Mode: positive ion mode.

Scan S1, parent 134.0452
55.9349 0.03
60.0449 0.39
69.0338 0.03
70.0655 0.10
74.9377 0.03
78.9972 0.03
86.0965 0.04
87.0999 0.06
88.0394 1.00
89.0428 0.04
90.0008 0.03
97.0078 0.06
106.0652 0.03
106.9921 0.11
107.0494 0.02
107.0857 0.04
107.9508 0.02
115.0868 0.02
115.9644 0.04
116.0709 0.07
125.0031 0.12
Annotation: Likely Iminodiacetic acid, O=C(O)CNCC(=O)O (C4H7NO4, [M+H]+). Confidence 0.80. Retention time: 1.9 min.
Annotated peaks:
- 88.0394: C3H6NO2+
- 60.0449: C2H6NO+
Possible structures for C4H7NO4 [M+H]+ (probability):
- Iminodiacetic acid, O=C(O)CNCC(=O)O: 0.80
- other: 0.20

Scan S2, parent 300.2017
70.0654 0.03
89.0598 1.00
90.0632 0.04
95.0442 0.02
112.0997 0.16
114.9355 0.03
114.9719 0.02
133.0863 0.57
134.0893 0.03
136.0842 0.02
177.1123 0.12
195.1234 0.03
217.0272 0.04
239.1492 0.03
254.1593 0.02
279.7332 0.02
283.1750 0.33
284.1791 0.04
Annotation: [M+NH4]+ of C12H26O7; best candidate, uncertain: Hexaethylene glycol, OCCOCCOCCOCCOCCOCCO. Likely class: Organooxygen compounds. Confidence 0.66. Retention time: 1.8 min.
Annotated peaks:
- 283.1750: C12H27O7+
- 133.0863: C6H13O3+
- 89.0598: C4H9O2+
Possible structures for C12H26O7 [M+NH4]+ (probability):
- Hexaethylene glycol, OCCOCCOCCOCCOCCOCCO: 0.66
- other: 0.34

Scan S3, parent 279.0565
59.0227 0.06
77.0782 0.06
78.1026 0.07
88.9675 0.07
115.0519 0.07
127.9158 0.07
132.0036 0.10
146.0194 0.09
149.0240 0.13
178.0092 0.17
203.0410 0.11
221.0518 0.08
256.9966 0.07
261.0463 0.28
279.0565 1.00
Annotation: Ion C14H12N2NaOS+, likely [M+Na]+ of C14H12N2OS; structure open. This ion alone may not settle the call. Confidence 0.71. Retention time: 1.9 min.
Annotated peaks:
- 279.0565: precursor
- 261.0463: C14H10N2NaS+
- 203.0410: C11H9NOS+•
- 146.0194: C9H6S+•

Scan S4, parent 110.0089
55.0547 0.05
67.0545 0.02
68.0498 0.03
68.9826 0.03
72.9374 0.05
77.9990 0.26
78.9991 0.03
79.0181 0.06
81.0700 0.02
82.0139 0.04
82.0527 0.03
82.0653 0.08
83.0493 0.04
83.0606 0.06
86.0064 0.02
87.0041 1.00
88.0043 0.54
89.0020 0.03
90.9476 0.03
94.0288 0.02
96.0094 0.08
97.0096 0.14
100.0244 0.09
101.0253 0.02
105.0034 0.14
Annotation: Probably not a sample metabolite as such: magnesium adduct ion, MgC3H4NO2+. A better scan would help confirm this. Confidence 0.92. Retention time: 1.7 min.

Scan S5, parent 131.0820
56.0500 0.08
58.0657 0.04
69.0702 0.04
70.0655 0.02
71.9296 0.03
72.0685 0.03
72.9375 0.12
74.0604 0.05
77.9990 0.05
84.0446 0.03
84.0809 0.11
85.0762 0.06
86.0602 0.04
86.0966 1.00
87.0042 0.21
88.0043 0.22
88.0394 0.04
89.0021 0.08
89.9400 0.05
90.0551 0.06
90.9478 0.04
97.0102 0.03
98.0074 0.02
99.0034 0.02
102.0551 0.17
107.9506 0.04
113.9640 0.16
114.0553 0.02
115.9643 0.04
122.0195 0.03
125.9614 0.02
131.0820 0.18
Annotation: Ion formula C5H11N2O2+; adduct and structure open. A better scan would help confirm this. Some main peaks are unassigned, so the spectrum may be mixed. Retention time: 1.7 min.

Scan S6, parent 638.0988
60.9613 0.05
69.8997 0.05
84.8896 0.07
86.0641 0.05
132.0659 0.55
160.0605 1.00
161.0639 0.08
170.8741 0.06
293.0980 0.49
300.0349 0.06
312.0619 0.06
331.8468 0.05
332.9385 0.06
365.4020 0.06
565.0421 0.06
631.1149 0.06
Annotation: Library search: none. Formula: undetermined. Small ions: 160.0605 C6H10NO4+, 132.0659 C5H10NO3+. Retention time: 1.8 min.

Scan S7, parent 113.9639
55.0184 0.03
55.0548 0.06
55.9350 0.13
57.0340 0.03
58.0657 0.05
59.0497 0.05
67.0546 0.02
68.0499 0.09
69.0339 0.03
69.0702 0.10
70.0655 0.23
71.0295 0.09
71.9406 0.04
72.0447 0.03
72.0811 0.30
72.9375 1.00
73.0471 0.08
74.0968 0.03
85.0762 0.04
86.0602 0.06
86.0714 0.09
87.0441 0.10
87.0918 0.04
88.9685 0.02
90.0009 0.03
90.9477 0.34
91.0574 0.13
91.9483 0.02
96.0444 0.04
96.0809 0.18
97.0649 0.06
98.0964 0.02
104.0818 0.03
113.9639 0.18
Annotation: Probably not a sample metabolite as such: iron adduct ion, FeC2H4NO+. Confidence 0.97. Retention time: 1.8 min.

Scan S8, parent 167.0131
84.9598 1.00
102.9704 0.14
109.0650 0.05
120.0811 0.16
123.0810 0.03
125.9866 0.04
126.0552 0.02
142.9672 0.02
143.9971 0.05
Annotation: Probably not a sample metabolite as such: calcium adduct ion, CaC5H7N2O2+. Confidence 0.86. Retention time: 1.9 min.

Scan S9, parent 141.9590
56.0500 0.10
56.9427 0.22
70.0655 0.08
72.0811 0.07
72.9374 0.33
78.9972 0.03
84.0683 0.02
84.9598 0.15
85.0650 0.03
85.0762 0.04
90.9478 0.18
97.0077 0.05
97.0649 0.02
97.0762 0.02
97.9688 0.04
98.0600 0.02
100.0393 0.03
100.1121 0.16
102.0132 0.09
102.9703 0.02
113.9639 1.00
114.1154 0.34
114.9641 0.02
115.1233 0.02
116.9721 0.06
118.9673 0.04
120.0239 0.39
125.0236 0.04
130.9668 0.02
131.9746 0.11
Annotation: Reads as inorganic or metal-containing ion. Confidence 0.80. Retention time: 1.8 min.

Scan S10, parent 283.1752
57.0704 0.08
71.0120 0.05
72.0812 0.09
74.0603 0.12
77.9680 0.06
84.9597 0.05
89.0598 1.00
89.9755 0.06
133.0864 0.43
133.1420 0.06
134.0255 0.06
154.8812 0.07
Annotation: Likely Hexaethylene glycol, OCCOCCOCCOCCOCCOCCO (C12H26O7, [M+H]+). A better scan would help confirm this. Confidence 0.83. Retention time: 1.8 min.
Annotated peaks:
- 133.0864: C6H13O3+
- 89.0598: C4H9O2+
- 71.0120: C3H3O2+
- 57.0704: C4H9+
Possible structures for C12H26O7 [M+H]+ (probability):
- Hexaethylene glycol, OCCOCCOCCOCCOCCOCCO: 0.83
- other: 0.17

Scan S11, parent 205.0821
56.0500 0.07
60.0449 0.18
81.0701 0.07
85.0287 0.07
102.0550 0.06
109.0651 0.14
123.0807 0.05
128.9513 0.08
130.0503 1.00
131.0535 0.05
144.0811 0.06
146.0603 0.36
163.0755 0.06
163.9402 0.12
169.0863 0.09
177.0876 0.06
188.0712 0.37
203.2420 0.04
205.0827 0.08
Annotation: Tentative composition C7H13N2O5+. Likely class: Carboxylic acids and derivatives. Confidence 0.59. Retention time: 1.7 min.
Annotated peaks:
- 205.0827: precursor
- 177.0876: C6H13N2O4+
- 130.0503: C5H8NO3+
- 102.0550: C4H8NO2+
- 85.0287: C4H5O2+
- 81.0701: C6H9+
- 60.0449: C2H6NO+
- 56.0500: C3H6N+

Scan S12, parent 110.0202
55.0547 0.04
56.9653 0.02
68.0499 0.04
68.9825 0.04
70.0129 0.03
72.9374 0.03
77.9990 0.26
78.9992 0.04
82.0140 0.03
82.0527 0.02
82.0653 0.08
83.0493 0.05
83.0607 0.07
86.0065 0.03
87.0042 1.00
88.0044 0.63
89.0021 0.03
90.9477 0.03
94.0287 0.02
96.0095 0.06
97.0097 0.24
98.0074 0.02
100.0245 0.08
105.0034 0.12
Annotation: Probably not a sample metabolite as such: magnesium adduct ion, MgC2H4N3O+. Confidence 0.91. Retention time: 1.9 min.

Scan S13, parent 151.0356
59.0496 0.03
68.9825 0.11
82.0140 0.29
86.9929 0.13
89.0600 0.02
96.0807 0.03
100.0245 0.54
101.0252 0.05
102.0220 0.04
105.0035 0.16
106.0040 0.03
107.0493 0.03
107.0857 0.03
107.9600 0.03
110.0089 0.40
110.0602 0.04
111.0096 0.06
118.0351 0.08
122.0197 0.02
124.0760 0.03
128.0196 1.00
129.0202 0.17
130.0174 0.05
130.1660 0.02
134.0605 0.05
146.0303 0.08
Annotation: Probably not a sample metabolite as such: magnesium adduct ion, MgC5H7N2O2+. Confidence 0.79. Retention time: 1.9 min.

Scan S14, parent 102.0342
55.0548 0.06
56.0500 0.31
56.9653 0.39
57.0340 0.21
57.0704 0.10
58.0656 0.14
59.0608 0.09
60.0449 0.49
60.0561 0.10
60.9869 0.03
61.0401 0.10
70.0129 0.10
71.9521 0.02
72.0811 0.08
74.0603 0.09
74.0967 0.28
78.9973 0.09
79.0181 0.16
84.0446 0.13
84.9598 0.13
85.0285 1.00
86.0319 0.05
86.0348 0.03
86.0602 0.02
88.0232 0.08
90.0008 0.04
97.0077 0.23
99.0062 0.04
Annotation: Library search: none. Formula: undetermined. Retention time: 1.8 min.

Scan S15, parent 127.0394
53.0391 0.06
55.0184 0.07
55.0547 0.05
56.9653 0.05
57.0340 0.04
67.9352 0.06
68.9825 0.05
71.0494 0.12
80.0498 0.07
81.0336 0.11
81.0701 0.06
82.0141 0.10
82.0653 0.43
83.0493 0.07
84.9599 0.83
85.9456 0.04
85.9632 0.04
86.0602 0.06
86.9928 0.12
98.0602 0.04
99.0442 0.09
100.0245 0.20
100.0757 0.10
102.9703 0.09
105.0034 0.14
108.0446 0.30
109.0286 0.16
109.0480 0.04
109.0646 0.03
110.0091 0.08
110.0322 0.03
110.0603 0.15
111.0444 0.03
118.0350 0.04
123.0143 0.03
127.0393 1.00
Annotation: Tentative composition C6H7O3+. A better scan would help confirm this. Some main peaks are unassigned, so the spectrum may be mixed. Retention time: 1.7 min.

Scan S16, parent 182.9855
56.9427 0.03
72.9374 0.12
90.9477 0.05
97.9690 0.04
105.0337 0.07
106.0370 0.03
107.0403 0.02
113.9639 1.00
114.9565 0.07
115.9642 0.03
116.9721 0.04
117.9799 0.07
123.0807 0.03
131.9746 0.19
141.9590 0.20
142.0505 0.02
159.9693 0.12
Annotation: Reads as inorganic or metal-containing ion. Confidence 0.80. Retention time: 1.7 min.

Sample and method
Species: Homo sapiens
Mass spectrometer: Q Exactive
Study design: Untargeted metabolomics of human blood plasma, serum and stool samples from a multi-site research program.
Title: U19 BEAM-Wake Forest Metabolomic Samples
